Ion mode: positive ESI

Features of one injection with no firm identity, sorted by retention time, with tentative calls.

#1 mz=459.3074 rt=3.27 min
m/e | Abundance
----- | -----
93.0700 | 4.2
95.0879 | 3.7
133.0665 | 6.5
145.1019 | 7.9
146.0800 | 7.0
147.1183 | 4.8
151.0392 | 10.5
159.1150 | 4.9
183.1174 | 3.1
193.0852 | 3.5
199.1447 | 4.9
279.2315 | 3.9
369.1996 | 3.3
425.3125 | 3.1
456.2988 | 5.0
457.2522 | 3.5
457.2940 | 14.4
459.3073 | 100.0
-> Likely formula C26H44O5 ([M+Na]+, ion C26H44NaO5+). Class: Steroids and steroid derivatives. Another ion of the same compound would help confirm this. Estimated probability 0.71.
Annotated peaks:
  459.3073 precursor
  183.1174 C14H15+
  151.0392 C8H7O3+
  147.1183 C11H15+
  145.1019 C11H13+
  133.0665 C9H9O+
  93.0700 C7H9+

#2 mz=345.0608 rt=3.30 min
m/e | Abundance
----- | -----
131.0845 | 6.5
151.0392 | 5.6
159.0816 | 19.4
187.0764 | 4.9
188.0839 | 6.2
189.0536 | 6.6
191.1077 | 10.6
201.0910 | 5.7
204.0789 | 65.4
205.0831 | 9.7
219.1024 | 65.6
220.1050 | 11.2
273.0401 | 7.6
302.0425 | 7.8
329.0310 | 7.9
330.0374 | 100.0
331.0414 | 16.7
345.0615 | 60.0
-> Likely formula C17H12O8 ([M+H]+, ion C17H13O8+).

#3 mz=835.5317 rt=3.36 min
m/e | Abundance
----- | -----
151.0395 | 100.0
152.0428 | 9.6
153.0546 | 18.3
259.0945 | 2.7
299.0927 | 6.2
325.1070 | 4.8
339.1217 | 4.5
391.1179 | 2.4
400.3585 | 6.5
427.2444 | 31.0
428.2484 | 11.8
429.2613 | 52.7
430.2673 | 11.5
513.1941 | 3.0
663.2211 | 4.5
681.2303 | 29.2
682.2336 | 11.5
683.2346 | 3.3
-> [2M+Na]+ of C24H38O5; a weak lead is 7-Ketodeoxycholic acid, CC(CCC(=O)O)C1CCC2C3C(=O)CC4CC(O)CCC4(C)C3CC(O)C12C or something close to it. Another ion of the same compound would help confirm this. Estimated probability 0.57.
Annotated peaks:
  299.0927 C17H15O5+
  153.0546 C8H9O3+
  151.0395 C8H7O3+

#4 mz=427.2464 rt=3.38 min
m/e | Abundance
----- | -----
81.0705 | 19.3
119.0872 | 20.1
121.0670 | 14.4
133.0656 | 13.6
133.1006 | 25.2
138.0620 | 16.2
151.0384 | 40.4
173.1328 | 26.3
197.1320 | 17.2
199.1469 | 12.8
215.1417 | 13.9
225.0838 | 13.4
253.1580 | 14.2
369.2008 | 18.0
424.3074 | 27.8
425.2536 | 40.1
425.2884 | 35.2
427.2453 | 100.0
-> Best ion formula, uncertain: C26H35O5+. This scan alone may not settle the call.

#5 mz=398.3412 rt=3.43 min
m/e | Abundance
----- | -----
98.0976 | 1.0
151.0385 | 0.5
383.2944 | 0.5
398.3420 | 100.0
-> Best ion formula, uncertain: C27H44NO+.

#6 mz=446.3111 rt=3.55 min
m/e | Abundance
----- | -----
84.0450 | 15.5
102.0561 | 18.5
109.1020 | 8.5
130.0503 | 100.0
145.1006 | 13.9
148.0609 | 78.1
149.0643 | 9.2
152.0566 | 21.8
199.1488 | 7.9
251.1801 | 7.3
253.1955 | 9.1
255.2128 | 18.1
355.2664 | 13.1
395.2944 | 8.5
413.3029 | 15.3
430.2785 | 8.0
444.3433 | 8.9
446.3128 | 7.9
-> Best ion formula, uncertain: C23H44NO7+. Estimated probability 0.61.
Annotated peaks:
  446.3128 precursor
  430.2785 C22H40NO7+ loss of CH4
  199.1488 C15H19+
  152.0566 C4H10NO5+
  148.0609 C5H10NO4+
  145.1006 C11H13+
  130.0503 C5H8NO3+
  109.1020 C8H13+
  102.0561 C4H8NO2+
  84.0450 C4H6NO+

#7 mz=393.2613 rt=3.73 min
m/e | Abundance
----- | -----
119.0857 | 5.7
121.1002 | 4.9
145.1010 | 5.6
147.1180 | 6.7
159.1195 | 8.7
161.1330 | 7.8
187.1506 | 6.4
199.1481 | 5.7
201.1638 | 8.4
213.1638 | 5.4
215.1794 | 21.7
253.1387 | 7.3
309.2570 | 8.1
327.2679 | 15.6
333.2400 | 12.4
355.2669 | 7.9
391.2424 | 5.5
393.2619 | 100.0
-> Best ion formula, uncertain: C21H38NaO5+. Estimated probability 0.50.
Annotated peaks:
  393.2619 precursor
  333.2400 C19H34NaO3+ loss of C2H4O2
  201.1638 C15H21+
  199.1481 C15H19+
  161.1330 C12H17+
  147.1180 C11H15+
  145.1010 C11H13+
  119.0857 C9H11+

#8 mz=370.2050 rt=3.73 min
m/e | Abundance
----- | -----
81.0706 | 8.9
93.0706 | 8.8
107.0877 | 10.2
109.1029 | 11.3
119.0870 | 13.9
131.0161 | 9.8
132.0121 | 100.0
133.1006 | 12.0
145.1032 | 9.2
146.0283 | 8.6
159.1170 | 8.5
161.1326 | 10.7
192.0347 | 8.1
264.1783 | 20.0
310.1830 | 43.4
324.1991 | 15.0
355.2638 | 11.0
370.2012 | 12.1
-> Best ion formula, uncertain: C19H32NO4S+. Estimated probability 0.62.
Annotated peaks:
  324.1991 C18H30NO2S+ loss of CH2O2
  310.1830 C17H28NO2S+ loss of C2H4O2
  264.1783 C16H26NS+
  192.0347 C6H10NO4S+
  161.1326 C12H17+
  159.1170 C12H15+
  146.0283 C5H8NO2S+
  133.1006 C10H13+
  132.0121 C4H6NO2S+
  131.0161 C5H7O2S+
  119.0870 C9H11+
  93.0706 C7H9+
  81.0706 C6H9+

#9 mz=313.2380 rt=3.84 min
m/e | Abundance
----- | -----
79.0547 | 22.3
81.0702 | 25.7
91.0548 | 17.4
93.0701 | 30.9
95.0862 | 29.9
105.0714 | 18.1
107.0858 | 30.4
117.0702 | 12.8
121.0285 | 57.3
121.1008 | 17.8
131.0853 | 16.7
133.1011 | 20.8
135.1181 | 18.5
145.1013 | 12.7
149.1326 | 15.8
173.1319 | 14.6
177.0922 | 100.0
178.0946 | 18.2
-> Best ion formula, uncertain: C18H33O4+. Estimated probability 0.89.
Annotated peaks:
  149.1326 C11H17+
  145.1013 C11H13+
  133.1011 C10H13+
  131.0853 C10H11+
  121.0285 C7H5O2+
  117.0702 C9H9+
  107.0858 C8H11+
  105.0714 C8H9+
  95.0862 C7H11+
  93.0701 C7H9+
  91.0548 C7H7+
  81.0702 C6H9+
  79.0547 C6H7+

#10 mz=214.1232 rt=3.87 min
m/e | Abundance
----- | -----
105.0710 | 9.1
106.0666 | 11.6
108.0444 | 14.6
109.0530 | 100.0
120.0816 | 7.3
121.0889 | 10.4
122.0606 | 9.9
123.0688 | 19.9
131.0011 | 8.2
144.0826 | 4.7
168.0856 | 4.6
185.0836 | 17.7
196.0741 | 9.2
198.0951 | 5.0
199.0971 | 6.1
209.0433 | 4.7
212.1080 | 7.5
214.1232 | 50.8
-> [M+H]+ of C14H15NO; best candidate, uncertain: 4-(2-ethylanilino)phenol, CCc1ccccc1Nc1ccc(O)cc1. Class: Benzene and substituted derivatives. Estimated probability 0.57.
Annotated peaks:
  214.1232 precursor
  122.0606 C7H8NO+ loss of C7H8
  120.0816 C8H10N+ loss of C6H6O
  108.0444 C6H6NO+
  106.0666 C7H8N+
  105.0710 C8H9+
Chance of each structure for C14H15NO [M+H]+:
  4-(2-ethylanilino)phenol, CCc1ccccc1Nc1ccc(O)cc1 0.57
  4-(4-ethylanilino)phenol, CCc1ccc(Nc2ccc(O)cc2)cc1 0.04
  other 0.39

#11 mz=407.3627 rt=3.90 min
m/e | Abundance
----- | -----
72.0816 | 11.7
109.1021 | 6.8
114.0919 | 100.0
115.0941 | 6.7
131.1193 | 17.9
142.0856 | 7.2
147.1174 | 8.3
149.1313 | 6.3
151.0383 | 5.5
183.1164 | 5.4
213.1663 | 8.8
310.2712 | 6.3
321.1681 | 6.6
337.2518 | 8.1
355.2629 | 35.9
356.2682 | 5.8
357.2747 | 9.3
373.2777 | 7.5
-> Fragments with one fitting formula: 147.1174 C11H15+, 131.1193 C6H15N2O+, 109.1021 C8H13+, 72.0816 C4H10N+. Formula: undetermined. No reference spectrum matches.

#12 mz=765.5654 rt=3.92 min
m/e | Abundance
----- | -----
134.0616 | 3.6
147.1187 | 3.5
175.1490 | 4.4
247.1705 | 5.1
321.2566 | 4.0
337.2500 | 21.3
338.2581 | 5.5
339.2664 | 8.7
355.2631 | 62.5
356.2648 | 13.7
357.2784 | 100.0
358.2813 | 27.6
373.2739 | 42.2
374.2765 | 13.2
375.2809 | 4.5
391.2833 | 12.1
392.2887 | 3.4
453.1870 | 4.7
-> Likely formula C48H76O7 ([M+H]+, ion C48H77O7+). Estimated probability 0.75.
Annotated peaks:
  391.2833 C24H39O4+
  373.2739 C24H37O3+
  357.2784 C24H37O2+
  355.2631 C24H35O2+
  247.1705 C16H23O2+
  175.1490 C13H19+
Chance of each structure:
  CC(CCC(=O)OC1CCC2(C)C(C1)CC(O)C1C2CCC2(C)C(C(C)CCC(=O)O)CCC12)C1CCC2C3C(=O)CC4CC(O)CCC4(C)C3CCC12C as [M+H]+ 0.13
  CC(CCC(=O)O)C1CCC2C3C(O)CC4CC(OC(=O)CCC(C)C5CCC6C7C(O)CC8CC(O)CCC8(C)C7CC(O)C56C)CCC4(C)C3CCC12C as [M+H-H2O]+ 0.09
  CC(CCC(=O)OC1CCC2(C)C(CCC3C2CC(O)C2(C)C(C(C)CCC(=O)O)CCC32)C1)C1CCC2C3CCC4CC(O)CCC4(C)C3CC(=O)C12C as [M+H]+ 0.04
  CC(CCC(=O)O)C1CCC2C3C(O)CC4CC(OC(=O)CCC(C)C5CCC6C7CCC8CC(O)CCC8(C)C7CC(=O)C56C)CCC4(C)C3CCC12C as [M+H]+ (in silico) 0.03
  other 0.71

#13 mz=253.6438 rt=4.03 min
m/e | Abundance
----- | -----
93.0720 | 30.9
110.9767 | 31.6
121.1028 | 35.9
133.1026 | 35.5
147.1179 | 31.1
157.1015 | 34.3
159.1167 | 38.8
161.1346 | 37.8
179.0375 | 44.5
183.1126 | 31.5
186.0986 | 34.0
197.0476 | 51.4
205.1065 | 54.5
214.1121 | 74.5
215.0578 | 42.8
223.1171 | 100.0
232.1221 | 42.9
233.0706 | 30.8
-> Formula: undetermined. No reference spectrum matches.

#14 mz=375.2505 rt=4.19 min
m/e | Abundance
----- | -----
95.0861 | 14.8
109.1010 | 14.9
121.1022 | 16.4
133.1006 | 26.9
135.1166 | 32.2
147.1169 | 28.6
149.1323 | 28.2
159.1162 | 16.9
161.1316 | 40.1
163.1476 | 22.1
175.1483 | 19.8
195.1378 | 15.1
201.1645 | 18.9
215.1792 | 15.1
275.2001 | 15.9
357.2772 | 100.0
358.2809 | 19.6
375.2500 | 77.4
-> Best ion formula, uncertain: C21H36NaO4+. Estimated probability 0.54.
Annotated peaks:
  375.2500 precursor
  201.1645 C15H21+
  175.1483 C13H19+
  149.1323 C11H17+
  147.1169 C11H15+
  133.1006 C10H13+
  109.1010 C8H13+
  95.0861 C7H11+

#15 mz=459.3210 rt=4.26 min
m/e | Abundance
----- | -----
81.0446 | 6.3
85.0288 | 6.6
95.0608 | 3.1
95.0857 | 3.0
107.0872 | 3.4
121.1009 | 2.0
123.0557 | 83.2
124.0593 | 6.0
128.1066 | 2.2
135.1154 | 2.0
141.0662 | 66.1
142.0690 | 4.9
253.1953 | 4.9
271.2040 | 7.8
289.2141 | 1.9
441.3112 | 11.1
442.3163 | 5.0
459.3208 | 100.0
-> Likely formula C27H42N2O4 ([M+H]+, ion C27H43N2O4+). Estimated probability 0.83.
Annotated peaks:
  459.3208 precursor
  441.3112 C27H41N2O3+ loss of H2O
  271.2040 C14H27N2O3+
  253.1953 C19H25+
  141.0662 C6H9N2O2+
  123.0557 C6H7N2O+
  85.0288 C4H5O2+
  81.0446 C4H5N2+

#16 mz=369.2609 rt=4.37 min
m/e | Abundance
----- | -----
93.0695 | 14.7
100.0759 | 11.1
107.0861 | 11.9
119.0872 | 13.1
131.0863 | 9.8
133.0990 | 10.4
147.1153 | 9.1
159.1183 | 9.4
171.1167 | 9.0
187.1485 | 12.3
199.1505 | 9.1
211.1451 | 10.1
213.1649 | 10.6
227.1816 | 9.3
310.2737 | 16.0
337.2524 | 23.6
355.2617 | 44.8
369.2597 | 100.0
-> Fragments with one fitting formula: 159.1183 C12H15+, 131.0863 C10H11+, 107.0861 C8H11+. Formula: undetermined. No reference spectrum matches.

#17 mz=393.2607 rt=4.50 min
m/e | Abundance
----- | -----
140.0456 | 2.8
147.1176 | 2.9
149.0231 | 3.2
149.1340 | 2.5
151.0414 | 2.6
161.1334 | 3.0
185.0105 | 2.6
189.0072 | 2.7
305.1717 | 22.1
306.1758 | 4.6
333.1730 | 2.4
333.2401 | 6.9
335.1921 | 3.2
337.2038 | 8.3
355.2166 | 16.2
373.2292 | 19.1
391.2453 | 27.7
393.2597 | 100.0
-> Neutral losses: C2H4O2 to 333.2401. Fragments with one fitting formula: 161.1334 C12H17+, 149.1340 C11H17+, 147.1176 C11H15+. Formula: undetermined. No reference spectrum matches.

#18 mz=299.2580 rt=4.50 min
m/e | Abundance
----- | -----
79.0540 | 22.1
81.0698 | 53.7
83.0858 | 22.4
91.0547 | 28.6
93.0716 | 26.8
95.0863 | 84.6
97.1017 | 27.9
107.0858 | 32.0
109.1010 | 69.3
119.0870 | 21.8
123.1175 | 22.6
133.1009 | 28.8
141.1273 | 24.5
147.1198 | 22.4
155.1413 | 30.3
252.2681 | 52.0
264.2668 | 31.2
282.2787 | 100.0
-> Fragments with one fitting formula: 123.1175 C9H15+, 97.1017 C7H13+, 95.0863 C7H11+, 91.0547 C7H7+, 83.0858 C6H11+, 81.0698 C6H9+. Often a marker: 91.0547 (benzyl or tropylium); isomers are possible. Formula: undetermined. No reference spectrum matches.

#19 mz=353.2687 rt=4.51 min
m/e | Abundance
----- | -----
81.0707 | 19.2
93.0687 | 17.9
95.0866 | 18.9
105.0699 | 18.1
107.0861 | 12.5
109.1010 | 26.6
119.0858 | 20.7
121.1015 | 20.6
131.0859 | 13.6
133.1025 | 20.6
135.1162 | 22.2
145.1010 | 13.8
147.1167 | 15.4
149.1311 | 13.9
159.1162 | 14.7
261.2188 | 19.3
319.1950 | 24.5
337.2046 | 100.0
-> Ion formula C21H37O4+; adduct and structure open. Estimated probability 1.00.
Annotated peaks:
  159.1162 C12H15+
  147.1167 C11H15+
  145.1010 C11H13+
  133.1025 C10H13+
  131.0859 C10H11+
  119.0858 C9H11+
  109.1010 C8H13+
  107.0861 C8H11+
  105.0699 C8H9+
  95.0866 C7H11+
  81.0707 C6H9+

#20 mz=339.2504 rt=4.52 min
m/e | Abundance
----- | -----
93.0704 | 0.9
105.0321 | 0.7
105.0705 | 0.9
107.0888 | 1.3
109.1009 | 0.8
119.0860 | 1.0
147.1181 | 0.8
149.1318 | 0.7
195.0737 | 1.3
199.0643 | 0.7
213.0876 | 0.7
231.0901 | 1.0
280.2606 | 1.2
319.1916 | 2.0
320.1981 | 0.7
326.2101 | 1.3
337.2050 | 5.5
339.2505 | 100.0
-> Fragments with one fitting formula: 147.1181 C11H15+, 119.0860 C9H11+, 105.0705 C8H9+, 93.0704 C7H9+. Formula: undetermined. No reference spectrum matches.

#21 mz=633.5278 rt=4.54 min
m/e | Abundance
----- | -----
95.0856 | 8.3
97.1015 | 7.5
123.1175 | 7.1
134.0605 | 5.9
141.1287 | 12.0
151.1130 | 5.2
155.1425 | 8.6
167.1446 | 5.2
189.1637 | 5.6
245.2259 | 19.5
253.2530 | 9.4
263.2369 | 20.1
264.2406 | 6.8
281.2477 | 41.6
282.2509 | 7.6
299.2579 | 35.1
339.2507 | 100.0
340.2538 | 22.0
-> Best ion formula, uncertain: C36H73O8+. Estimated probability 0.82.
Annotated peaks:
  299.2579 C18H35O3+
  281.2477 C18H33O2+
  263.2369 C18H31O+
  253.2530 C17H33O+
  245.2259 C18H29+
  189.1637 C14H21+
  167.1446 C11H19O+
  155.1425 C10H19O+
  151.1130 C10H15O+
  141.1287 C9H17O+
  123.1175 C9H15+
  97.1015 C7H13+
  95.0856 C7H11+

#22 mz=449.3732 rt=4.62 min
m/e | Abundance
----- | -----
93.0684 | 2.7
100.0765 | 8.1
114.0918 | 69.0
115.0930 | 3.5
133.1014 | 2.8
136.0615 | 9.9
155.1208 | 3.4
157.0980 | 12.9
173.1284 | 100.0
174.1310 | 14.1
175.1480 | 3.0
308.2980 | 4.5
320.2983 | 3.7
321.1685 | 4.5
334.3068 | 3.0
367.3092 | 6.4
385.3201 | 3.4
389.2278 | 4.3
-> Best ion formula, uncertain: C27H49N2O3+. Estimated probability 0.54.
Annotated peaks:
  308.2980 C20H38NO+
  173.1284 C8H17N2O2+
  157.0980 C7H13N2O2+
  114.0918 C6H12NO+
  100.0765 C5H10NO+

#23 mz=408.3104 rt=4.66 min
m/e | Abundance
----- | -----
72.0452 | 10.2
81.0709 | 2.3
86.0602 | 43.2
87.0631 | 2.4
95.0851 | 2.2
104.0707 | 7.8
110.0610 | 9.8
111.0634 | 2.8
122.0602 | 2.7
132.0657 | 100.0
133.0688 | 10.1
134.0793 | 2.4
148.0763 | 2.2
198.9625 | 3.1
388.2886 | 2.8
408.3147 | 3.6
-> Likely formula C24H41NO4 ([M+H]+, ion C24H42NO4+). Estimated probability 0.76.
Annotated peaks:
  408.3147 precursor
  132.0657 C5H10NO3+
  110.0610 C6H8NO+
  104.0707 C4H10NO2+
  86.0602 C4H8NO+
  72.0452 C3H6NO+

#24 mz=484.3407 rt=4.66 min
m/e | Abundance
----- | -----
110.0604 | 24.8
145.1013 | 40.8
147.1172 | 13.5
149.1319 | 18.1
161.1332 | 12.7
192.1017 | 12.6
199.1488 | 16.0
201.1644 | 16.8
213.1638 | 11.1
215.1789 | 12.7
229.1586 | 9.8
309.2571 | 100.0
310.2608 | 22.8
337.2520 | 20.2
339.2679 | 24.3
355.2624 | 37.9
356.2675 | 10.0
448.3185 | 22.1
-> Likely formula C30H45NO4 ([M+H]+, ion C30H46NO4+). Class: Steroids and steroid derivatives. This scan alone may not settle the call. Estimated probability 0.87.
Annotated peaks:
  355.2624 C24H35O2+
  339.2679 C24H35O+
  337.2520 C24H33O+
  309.2571 C23H33+
  229.1586 C16H21O+
  215.1789 C16H23+
  213.1638 C16H21+
  201.1644 C15H21+
  199.1488 C15H19+
  192.1017 C11H14NO2+
  161.1332 C12H17+
  149.1319 C11H17+
  147.1172 C11H15+
  145.1013 C11H13+
  110.0604 C6H8NO+
Chance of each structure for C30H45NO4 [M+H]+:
  CC(CCC(=O)Nc1ccccc1O)C1CCC2C3CCC4CC(O)CCC4(C)C3CC(O)C12C (in silico) 0.11
  other 0.89

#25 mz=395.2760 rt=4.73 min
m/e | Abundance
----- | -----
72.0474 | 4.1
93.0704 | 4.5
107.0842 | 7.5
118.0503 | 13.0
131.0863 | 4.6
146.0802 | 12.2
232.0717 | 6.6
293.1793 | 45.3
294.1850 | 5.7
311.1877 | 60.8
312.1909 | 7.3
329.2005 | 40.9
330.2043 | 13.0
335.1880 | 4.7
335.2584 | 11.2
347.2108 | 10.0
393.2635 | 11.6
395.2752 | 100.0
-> Neutral losses: C2H4O2 to 335.2584. Fragments with one fitting formula: 131.0863 C10H11+, 118.0503 C4H8NO3+, 93.0704 C7H9+. Formula: undetermined. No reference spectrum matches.
